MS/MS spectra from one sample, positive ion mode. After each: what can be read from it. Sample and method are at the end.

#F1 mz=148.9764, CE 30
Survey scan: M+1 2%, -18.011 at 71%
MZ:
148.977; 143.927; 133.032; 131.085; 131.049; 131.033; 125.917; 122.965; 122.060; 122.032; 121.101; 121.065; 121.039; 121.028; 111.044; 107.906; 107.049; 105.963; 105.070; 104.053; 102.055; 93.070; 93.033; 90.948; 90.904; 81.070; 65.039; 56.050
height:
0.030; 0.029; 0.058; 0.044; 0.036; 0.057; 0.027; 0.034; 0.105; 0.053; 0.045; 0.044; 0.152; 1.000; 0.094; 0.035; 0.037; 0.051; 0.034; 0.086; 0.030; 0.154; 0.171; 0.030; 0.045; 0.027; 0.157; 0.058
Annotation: No formula scored well. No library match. RT 427 s.

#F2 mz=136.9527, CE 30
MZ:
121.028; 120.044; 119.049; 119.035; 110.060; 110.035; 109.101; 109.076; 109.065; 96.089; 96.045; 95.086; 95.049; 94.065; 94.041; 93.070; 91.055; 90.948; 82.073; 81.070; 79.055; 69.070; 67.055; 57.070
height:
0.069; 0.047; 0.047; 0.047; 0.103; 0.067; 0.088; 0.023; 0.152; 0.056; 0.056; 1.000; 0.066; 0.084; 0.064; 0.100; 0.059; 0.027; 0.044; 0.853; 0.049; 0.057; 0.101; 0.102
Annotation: No formula scored well. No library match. The spectrum may be mixed. RT 445 s.

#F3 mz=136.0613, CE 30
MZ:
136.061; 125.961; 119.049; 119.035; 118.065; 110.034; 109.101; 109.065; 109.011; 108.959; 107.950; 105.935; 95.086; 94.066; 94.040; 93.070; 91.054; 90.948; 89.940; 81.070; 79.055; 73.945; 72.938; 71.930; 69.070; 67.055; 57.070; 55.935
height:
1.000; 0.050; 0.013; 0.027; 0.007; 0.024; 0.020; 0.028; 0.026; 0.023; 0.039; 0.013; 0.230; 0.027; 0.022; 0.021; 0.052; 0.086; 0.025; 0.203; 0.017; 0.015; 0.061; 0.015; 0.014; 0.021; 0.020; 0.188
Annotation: Tentative composition C5H6N5+. The spectrum may be mixed. RT 456 s.

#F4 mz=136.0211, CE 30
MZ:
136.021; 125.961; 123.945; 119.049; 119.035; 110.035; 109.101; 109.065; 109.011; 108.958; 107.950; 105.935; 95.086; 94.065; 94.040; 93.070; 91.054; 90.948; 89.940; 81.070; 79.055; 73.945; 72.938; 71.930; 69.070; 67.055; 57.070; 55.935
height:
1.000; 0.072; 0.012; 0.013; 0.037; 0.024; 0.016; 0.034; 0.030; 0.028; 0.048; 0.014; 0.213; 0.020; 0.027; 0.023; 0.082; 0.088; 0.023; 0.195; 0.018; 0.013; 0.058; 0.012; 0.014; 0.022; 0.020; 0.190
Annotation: Tentative composition C7H6NS+. This spectrum alone may not be enough to confirm it. The spectrum may be mixed. RT 475 s.

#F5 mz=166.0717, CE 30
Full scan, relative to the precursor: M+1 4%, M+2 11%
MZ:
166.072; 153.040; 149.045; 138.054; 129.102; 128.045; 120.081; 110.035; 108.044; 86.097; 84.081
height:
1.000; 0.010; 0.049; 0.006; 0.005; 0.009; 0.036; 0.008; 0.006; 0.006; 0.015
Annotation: [M+H]+ of C6H7N5O; a weak lead is 1-Methylguanine, Cn1c(N)nc2nc[nH]c2c1=O or something close to it. RT 481 s.

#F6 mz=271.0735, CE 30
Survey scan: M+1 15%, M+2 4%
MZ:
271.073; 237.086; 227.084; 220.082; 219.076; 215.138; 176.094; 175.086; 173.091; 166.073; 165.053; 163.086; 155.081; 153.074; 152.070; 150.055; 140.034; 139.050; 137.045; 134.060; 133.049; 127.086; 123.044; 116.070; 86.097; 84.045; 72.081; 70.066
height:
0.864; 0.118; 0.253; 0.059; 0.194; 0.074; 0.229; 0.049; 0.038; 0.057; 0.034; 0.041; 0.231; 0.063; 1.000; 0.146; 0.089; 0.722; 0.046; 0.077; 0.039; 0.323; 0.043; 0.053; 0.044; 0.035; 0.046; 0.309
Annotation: Likely formula C11H14N2O4S ([M+H]+, ion C11H15N2O4S+). This scan alone may not settle the call. Estimated probability 0.73. RT 482 s.
Structure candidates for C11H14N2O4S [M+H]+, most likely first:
  Cc1ncc(CO)c(C2NC(C(=O)O)CS2)c1O 17%
  Cc1ncc(CO)c(C=NC(CS)C(=O)O)c1O (in silico) 3%
  none of these 80%
Annotated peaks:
  70.066: C4H8N+
  72.081: C4H10N+
  86.097: C5H12N+
  116.070: C5H10NO2+
  123.044: C7H7O2+
  127.086: C6H11N2O+
  134.060: C8H8NO+
  139.050: C6H7N2O2+
  140.034: C6H6NO3+
  150.055: C8H8NO2+
  152.070: C8H10NO2+
  155.081: C7H11N2O2+
  163.086: C9H11N2O+
  175.086: C10H11N2O+ loss of CH4O3S
  176.094: C10H12N2O+•
  219.076: C11H11N2O3+ loss of H4OS
  227.084: C10H15N2O2S+ loss of CO2
  237.086: C11H13N2O4+ loss of H2S
  271.073: C11H15N2O4S+ (precursor)

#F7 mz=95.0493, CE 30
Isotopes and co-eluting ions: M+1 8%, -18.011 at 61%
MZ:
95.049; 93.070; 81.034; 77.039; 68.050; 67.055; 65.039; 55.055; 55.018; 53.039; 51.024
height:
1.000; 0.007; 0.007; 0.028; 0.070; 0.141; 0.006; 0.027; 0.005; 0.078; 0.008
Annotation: Neutral losses: H2O to 77.039, CO to 67.055, C2H2O to 53.039. By mass alone: 81.034 C5H5O+, 77.039 C6H5+, 67.055 C5H7+. No formula scored well. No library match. RT 485 s.

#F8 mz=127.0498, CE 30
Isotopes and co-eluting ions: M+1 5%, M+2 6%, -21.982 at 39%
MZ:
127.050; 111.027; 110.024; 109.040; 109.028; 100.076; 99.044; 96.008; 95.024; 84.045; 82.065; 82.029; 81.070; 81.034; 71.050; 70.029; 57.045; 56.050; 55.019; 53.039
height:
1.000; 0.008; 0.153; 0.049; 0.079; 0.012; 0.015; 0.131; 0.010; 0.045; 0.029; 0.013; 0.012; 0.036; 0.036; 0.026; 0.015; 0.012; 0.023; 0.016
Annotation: [M+H]+ of C5H6N2O2; a weak lead is Thymine, Cc1cnc(O)nc1O or something close to it. Likely class: Diazines. Estimated probability 0.70. RT 485 s.
Structure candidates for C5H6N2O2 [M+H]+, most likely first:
  Thymine, Cc1cnc(O)nc1O 42%
  none of these 58%
Annotated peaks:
  53.039: C4H5+ loss of CH2N2O2
  55.019: C3H3O+ loss of C2H4N2O
  56.050: C3H6N+ loss of C2HNO2
  57.045: C2H5N2+ loss of C3H2O2
  70.029: C3H4NO+ loss of C2H3NO
  71.050: C4H7O+ loss of CN2O
  82.029: C4H4NO+ loss of CH3NO
  84.045: C4H6NO+ loss of HNCO
  95.024: C4H3N2O+ loss of CH4O
  96.008: C4H2NO2+ loss of CH5N
  109.040: C5H5N2O+ loss of H2O
  110.024: C5H4NO2+ loss of NH3
  127.050: C5H7N2O2+ (precursor)

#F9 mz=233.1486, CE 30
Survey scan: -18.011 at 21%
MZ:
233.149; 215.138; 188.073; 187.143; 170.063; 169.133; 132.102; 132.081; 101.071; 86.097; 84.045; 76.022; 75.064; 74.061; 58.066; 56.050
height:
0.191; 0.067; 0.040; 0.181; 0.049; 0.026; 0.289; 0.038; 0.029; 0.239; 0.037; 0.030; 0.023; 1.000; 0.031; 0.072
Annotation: Likely formula C10H20N2O4 ([M+H]+, ion C10H21N2O4+). Likely class: Carboxylic acids and derivatives. Estimated probability 0.97. RT 486 s.
Structure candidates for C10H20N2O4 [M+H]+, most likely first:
  Threonylleucine, CC(C)CC(NC(=O)C(N)C(C)O)C(=O)O 30%
  Thr-Ile, CCC(C)C(NC(=O)C(N)C(C)O)C(=O)O 10%
  none of these 60%
Annotated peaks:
  56.050: C3H6N+
  74.061: C3H8NO+
  86.097: C5H12N+
  132.102: C6H14NO2+
  187.143: C9H19N2O2+ loss of CH2O2
  215.138: C10H19N2O3+ loss of H2O
  233.149: C10H21N2O4+ (precursor)

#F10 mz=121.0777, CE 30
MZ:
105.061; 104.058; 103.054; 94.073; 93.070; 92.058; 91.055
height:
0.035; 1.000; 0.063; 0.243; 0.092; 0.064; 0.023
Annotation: By mass alone: 93.070 C7H9+. No formula scored well. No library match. The spectrum may be mixed. RT 486 s.

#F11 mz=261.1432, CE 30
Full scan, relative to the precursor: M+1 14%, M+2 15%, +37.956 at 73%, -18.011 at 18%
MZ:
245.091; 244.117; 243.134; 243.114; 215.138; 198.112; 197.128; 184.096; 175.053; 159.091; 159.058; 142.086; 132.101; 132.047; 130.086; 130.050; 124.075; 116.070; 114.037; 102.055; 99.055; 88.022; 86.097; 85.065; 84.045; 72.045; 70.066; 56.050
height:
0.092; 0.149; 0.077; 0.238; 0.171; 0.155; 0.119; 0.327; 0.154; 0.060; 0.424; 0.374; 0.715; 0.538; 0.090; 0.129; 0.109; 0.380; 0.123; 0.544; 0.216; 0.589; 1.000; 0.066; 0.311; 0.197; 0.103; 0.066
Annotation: [M+H]+ of C11H20N2O5; probably gamma-Glutamylleucine, CC(C)CC(NC(=O)CCC(N)C(=O)O)C(=O)O or a near isomer. Likely class: Carboxylic acids and derivatives. Estimated probability 0.72. RT 490 s.
Structure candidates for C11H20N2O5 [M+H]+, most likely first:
  gamma-Glutamylleucine, CC(C)CC(NC(=O)CCC(N)C(=O)O)C(=O)O 35%
  gamma-Glu-Ile, CCC(C)C(NC(=O)CCC(N)C(=O)O)C(=O)O 13%
  Glu-Leu, CC(C)CC(NC(=O)C(N)CCC(=O)O)C(=O)O 5%
  2-[[(4S)-4-amino-4-carboxybutanoyl]amino]hexanoic acid, CCCCC(NC(=O)CCC(N)C(=O)O)C(=O)O 4%
  none of these 43%
Annotated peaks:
  56.050: C3H6N+
  70.066: C4H8N+
  72.045: C3H6NO+
  84.045: C4H6NO+
  85.065: C5H9O+
  86.097: C5H12N+
  99.055: C4H7N2O+
  102.055: C4H8NO2+
  116.070: C5H10NO2+
  124.075: C7H10NO+
  130.050: C5H8NO3+
  130.086: C6H12NO2+
  132.101: C6H14NO2+
  142.086: C7H12NO2+
  159.091: C10H11N2+
  184.096: C9H14NO3+ loss of C2H7NO2
  197.128: C10H17N2O2+ loss of CH2O2 + H2O
  198.112: C10H16NO3+ loss of CH5NO2
  243.134: C11H19N2O4+ loss of H2O
  244.117: C11H18NO5+ loss of NH3

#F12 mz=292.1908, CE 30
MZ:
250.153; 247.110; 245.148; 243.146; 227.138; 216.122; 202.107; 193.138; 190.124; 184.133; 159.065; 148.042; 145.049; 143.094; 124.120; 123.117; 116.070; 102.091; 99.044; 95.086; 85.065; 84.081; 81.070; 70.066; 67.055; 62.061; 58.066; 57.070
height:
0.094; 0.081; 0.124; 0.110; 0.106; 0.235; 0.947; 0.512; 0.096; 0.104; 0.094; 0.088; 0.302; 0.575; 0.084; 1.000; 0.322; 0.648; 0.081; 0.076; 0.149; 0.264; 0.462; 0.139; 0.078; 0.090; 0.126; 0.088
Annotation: By mass alone: 123.117 C9H15+, 116.070 C5H10NO2+, 102.091 C5H12NO+, 99.044 C5H7O2+, 95.086 C7H11+, 85.065 C5H9O+, 84.081 C5H10N+, 81.070 C6H9+, 70.066 C4H8N+. No formula scored well. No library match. RT 491 s.

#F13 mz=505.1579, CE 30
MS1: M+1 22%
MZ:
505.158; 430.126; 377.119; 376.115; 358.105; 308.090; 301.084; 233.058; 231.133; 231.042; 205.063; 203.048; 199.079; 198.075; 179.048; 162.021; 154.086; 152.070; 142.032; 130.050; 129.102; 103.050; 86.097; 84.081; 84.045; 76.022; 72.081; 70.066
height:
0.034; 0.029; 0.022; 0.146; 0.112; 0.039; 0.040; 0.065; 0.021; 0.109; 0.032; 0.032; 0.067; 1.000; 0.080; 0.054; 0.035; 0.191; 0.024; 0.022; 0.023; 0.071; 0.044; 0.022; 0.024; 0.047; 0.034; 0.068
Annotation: By mass alone: 103.050 C3H7N2O2+, 70.066 C4H8N+. No formula scored well. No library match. RT 492 s.

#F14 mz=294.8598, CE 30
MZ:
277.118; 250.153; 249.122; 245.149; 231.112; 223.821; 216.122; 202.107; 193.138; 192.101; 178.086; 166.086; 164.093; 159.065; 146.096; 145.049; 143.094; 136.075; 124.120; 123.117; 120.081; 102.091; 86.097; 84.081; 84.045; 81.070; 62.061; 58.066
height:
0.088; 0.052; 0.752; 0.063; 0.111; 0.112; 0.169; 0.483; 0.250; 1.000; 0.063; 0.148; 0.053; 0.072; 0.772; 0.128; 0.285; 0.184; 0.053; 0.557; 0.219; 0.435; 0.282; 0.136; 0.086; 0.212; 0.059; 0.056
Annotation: Reads as multiply charged ion. This ion alone may not settle the call. Estimated probability 0.90. The spectrum may be mixed. RT 492 s.

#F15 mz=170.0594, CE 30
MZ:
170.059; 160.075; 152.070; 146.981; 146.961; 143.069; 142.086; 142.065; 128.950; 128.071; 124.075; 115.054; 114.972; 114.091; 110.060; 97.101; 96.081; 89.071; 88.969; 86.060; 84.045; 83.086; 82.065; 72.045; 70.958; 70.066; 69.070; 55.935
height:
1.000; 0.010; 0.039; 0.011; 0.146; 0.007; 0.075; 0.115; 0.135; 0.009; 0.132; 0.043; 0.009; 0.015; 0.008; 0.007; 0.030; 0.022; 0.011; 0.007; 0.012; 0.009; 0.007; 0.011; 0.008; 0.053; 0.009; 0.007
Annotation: Ion formula C11H8NO+; adduct and structure open. May be an in-source fragment. The spectrum may be mixed. RT 493 s.

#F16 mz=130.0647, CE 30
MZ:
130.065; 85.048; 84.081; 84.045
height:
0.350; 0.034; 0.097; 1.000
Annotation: Tentative composition C9H8N+. May be an in-source fragment. Some main peaks are unassigned, so the spectrum may be mixed. The spectrum may be mixed. RT 494 s.

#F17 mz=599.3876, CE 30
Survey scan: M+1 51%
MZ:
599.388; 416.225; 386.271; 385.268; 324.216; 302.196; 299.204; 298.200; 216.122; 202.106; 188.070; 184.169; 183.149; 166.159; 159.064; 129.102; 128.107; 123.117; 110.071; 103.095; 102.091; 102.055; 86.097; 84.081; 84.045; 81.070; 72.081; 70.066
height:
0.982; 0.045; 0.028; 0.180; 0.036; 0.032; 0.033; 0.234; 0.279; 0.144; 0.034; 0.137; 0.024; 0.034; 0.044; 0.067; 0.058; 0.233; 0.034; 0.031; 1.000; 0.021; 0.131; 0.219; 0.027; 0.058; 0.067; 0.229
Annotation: Tentative formulas, best first: C31H55N2O9+ 0.58. If C31H55N2O9+: peaks explained: 385.268 C20H37N2O5+, 298.200 C16H28NO4+, 216.122 C10H18NO4+, 202.106 C9H16NO4+, 184.169 C11H22NO+, 159.064 C7H11O4+, 129.102 C6H13N2O+, 128.107 C7H14NO+, 123.117 C9H15+, 102.091 C5H12NO+, 86.097 C5H12N+, 84.081 C5H10N+, 81.070 C6H9+, 72.081 C4H10N+, 70.066 C4H8N+. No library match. RT 495 s.

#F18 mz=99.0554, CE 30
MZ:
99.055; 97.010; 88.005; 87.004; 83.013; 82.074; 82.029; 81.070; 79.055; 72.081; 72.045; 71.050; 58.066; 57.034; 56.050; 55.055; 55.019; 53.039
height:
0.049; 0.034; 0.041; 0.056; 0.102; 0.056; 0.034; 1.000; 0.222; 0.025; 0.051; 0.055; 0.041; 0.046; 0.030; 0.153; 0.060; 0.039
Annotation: By mass alone: 72.045 C3H6NO+, 71.050 C4H7O+. No formula scored well. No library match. The spectrum may be mixed. RT 498 s.

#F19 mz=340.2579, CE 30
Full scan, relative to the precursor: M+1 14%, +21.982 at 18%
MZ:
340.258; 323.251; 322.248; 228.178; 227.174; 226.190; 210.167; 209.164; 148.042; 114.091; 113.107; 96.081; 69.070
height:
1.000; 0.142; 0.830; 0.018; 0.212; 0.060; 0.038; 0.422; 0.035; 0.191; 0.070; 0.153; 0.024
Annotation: [M+H]+ of C18H33N3O3, probably O=C1CCCCCNC(=O)CCCCCNC(=O)CCCCCN1. Likely class: Lactams. Estimated probability 0.74. RT 509 s.
Structure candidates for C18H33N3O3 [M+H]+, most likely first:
  O=C1CCCCCNC(=O)CCCCCNC(=O)CCCCCN1 74%
  none of these 26%
Annotated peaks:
  96.081: C6H10N+
  113.107: C6H13N2+
  114.091: C6H12NO+
  209.164: C12H21N2O+
  226.190: C12H24N3O+
  227.174: C12H23N2O2+
  322.248: C18H32N3O2+ loss of H2O
  340.258: C18H34N3O3+ (precursor)

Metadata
Species: Homo sapiens
This injection: time: 72 h pyruvate deprivation; strain: RKO; treatment: nicotinamide 10 mM for 6 h, then pyruvate deprivation; method: positive mode, HSS T3 reversed phase; material: colorectal cancer cells; sample source: cell
Dataset: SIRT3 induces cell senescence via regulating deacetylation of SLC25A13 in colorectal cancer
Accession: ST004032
